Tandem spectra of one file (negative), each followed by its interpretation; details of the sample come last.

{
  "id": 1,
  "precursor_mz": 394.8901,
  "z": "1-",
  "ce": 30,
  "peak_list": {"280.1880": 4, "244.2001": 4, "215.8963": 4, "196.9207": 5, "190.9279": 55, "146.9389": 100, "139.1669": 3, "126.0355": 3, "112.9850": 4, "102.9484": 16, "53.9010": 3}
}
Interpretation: Likely inorganic or metal-containing ion. Estimated probability 0.80. Eluted at 0.3 min.

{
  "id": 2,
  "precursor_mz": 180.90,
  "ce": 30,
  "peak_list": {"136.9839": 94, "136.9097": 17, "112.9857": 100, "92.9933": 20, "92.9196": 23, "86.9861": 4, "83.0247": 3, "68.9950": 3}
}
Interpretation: Likely inorganic or metal-containing ion. Estimated probability 0.80. The spectrum may be mixed. Eluted at 0.3 min.

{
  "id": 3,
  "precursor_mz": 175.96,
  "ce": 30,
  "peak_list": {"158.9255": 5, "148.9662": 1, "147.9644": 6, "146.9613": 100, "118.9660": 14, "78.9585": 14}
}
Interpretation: Likely inorganic or metal-containing ion. Estimated probability 0.80. Eluted at 0.3 min.

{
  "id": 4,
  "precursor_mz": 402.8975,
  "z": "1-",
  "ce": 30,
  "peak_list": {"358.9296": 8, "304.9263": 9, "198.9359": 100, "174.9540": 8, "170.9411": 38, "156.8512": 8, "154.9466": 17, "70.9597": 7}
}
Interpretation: Likely inorganic or metal-containing ion. Estimated probability 0.65. Eluted at 0.3 min.

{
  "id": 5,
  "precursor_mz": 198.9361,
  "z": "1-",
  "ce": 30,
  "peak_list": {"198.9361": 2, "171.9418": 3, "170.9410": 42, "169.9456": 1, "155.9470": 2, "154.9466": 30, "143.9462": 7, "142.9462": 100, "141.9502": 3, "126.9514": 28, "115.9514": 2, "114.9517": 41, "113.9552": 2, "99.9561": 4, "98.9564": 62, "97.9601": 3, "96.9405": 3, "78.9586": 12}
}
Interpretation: Likely inorganic or metal-containing ion. Estimated probability 0.80. Eluted at 0.4 min.

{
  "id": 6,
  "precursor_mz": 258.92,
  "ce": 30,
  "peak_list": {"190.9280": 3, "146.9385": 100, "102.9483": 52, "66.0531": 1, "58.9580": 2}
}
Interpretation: Likely inorganic or metal-containing ion. Estimated probability 0.80. Eluted at 0.3 min.

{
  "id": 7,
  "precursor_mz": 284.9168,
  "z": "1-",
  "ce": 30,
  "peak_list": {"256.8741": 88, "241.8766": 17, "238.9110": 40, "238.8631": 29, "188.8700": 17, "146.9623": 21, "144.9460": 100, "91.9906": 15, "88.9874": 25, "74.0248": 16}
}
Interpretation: Likely inorganic or metal-containing ion. Estimated probability 0.65. Eluted at 0.3 min.

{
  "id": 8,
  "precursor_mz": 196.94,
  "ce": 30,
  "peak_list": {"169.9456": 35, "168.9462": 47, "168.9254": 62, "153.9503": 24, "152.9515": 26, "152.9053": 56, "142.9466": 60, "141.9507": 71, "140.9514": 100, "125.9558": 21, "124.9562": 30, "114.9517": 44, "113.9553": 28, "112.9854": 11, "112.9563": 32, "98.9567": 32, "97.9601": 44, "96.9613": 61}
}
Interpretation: Likely inorganic or metal-containing ion. Estimated probability 0.80. The spectrum may be mixed. Eluted at 0.3 min.

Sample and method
Organism: Zea mays
Mass spectrometer: Thermo Q Exactive Orbitrap
Study design: Maize plants were grown under different temperature regimes (normal, hot day, hot day and hot night). Developing kernels were sampled at several days after pollination.
Preparation in this study: Reversed phase LC on ACE Excel 2 C18-PFP column (100 x 2.1 mm, 2 um), Thermo Q Exactive Orbitrap, positive and negative mode.
Treatment: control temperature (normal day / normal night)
Time: 16 days after pollination
Method: negative mode
Material: Maize kernel
Title: 2014 Biotron Experiment Metabolites
